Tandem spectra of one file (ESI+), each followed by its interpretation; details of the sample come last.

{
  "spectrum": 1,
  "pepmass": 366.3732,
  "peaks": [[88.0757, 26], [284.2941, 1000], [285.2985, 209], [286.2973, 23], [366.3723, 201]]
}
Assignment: Likely N-cyclohexyloctadecanamide, CCCCCCCCCCCCCCCCCC(=O)NC1CCCCC1 or a close isomer (C24H47NO, [M+H]+). Class: Fatty Acyls. Retention 10.1 min.
Peaks:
  m/z 366.3723 C24H48NO+ precursor
  m/z 284.2941 C18H38NO+ (loss of C6H10)
Structure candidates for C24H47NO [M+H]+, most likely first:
  N-cyclohexyloctadecanamide, CCCCCCCCCCCCCCCCCC(=O)NC1CCCCC1 0.78
  not listed 0.22

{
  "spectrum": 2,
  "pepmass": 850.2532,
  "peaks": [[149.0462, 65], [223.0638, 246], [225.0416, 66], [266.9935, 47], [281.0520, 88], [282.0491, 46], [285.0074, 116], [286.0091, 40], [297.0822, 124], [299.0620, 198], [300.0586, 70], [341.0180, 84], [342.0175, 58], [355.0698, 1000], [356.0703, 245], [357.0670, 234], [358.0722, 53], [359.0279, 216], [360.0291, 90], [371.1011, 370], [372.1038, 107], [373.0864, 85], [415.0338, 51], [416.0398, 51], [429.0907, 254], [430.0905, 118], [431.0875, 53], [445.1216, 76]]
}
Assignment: Reads as siloxane background ion. Retention 10.9 min.

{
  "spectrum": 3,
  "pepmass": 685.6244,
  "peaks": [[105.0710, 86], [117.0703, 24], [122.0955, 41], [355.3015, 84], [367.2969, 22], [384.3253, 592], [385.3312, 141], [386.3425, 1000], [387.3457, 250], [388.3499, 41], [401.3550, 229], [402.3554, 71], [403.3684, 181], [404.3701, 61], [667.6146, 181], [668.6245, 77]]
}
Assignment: Tentative composition C44H81N2O3+. Retention 11.1 min.
Peaks:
  m/z 667.6146 C44H79N2O2+ (loss of H2O)
  m/z 403.3684 C26H47N2O+
  m/z 386.3425 C26H44NO+
  m/z 384.3253 C26H42NO+
  m/z 122.0955 C8H12N+
Structure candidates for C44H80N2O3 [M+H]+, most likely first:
  CCCCCCCCCCCCCCCCCC(=O)NCc1cccc(CNC(=O)CCCCCCCCCCC(O)CCCCCC)c1 0.26
  not listed 0.74

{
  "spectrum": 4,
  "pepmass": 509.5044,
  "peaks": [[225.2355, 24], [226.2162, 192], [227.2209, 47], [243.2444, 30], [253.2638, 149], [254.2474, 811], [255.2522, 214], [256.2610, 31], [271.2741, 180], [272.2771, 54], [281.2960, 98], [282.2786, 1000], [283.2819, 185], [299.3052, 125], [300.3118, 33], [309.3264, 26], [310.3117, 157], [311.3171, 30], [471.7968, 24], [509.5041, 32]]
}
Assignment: [M+H]+ of C32H64N2O2; a weak lead is N-[2-(tetradecanoylamino)ethyl]hexadecanamide, CCCCCCCCCCCCCCCC(=O)NCCNC(=O)CCCCCCCCCCCCC or something close to it. Class: Fatty Acyls. Retention 11.2 min.
Peaks:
  m/z 509.5041 C32H65N2O2+ precursor
  m/z 299.3052 C18H39N2O+
  m/z 282.2786 C18H36NO+
  m/z 281.2960 C18H37N2+
  m/z 271.2741 C16H35N2O+
  m/z 254.2474 C16H32NO+
  m/z 253.2638 C16H33N2+
  m/z 226.2162 C14H28NO+
Structure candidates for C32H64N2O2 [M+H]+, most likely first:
  N-[2-(tetradecanoylamino)ethyl]hexadecanamide, CCCCCCCCCCCCCCCC(=O)NCCNC(=O)CCCCCCCCCCCCC 0.50
  not listed 0.50

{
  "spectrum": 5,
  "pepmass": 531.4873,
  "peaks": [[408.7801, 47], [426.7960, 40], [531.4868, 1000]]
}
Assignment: Ion formula C32H64N2NaO2+; adduct and structure open. This ion alone may not settle the call. Retention 11.2 min.

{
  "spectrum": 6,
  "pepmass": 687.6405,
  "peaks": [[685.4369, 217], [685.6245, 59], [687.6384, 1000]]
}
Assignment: Ion formula C42H84N2NaO3+; adduct and structure open. This ion alone may not settle the call. Retention 11.3 min.

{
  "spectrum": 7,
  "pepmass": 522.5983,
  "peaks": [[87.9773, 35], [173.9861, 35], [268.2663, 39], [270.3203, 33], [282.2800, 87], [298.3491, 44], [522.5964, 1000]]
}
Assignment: Tentative composition C36H76N+. This scan alone may not settle the call. Retention 11.5 min.

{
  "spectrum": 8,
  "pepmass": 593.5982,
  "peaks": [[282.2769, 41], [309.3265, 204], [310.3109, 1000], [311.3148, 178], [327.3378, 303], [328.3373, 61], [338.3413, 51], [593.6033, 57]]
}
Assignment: Likely CCCCCCCCCCCCCCCCCC(=O)NCCNC(=O)CCCCCCCCCCCCCCCCC or a close isomer (C38H76N2O2, [M+H]+). Class: Fatty Acyls. Retention 11.9 min.
Peaks:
  m/z 593.6033 C38H77N2O2+ precursor
  m/z 338.3413 C22H44NO+
  m/z 327.3378 C20H43N2O+
  m/z 310.3109 C20H40NO+
  m/z 309.3265 C20H41N2+
Structure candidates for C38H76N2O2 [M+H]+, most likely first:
  CCCCCCCCCCCCCCCCCC(=O)NCCNC(=O)CCCCCCCCCCCCCCCCC 0.75
  not listed 0.25

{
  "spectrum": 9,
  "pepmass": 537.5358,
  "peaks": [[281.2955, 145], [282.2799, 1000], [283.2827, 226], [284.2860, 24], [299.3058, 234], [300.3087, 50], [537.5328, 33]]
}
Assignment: [M+H]+ of C34H68N2O2; a weak lead is N-[2-(hexadecanoylamino)ethyl]hexadecanamide, CCCCCCCCCCCCCCCC(=O)NCCNC(=O)CCCCCCCCCCCCCCC or something close to it. Class: Fatty Acyls. Retention 12.0 min.
Peaks:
  m/z 537.5328 C34H69N2O2+ precursor
  m/z 299.3058 C18H39N2O+
  m/z 282.2799 C18H36NO+
  m/z 281.2955 C18H37N2+
Structure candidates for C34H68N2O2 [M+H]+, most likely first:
  N-[2-(hexadecanoylamino)ethyl]hexadecanamide, CCCCCCCCCCCCCCCC(=O)NCCNC(=O)CCCCCCCCCCCCCCC 0.68
  not listed 0.32

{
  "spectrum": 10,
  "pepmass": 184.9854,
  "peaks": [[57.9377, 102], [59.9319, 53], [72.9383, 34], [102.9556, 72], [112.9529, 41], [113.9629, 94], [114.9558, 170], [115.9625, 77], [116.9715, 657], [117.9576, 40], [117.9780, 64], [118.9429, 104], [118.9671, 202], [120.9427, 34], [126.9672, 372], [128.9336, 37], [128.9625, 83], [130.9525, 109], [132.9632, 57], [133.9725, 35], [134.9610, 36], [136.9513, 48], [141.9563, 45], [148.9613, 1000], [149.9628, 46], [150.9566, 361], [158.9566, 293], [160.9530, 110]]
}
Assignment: Reads as inorganic or metal-containing ion. Retention 13.2 min.

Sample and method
Source given for the study: food metagenome
Acquired on: maXis
Material: durum wheat
Extract: ethanol-water (19:1)
Food source: plant
Method: C18 reverse phase UHPLC, maXis Impact HD, ESI positive, LC-MS/MS
Dataset: GFOP - Food - Italy - Italy plate1
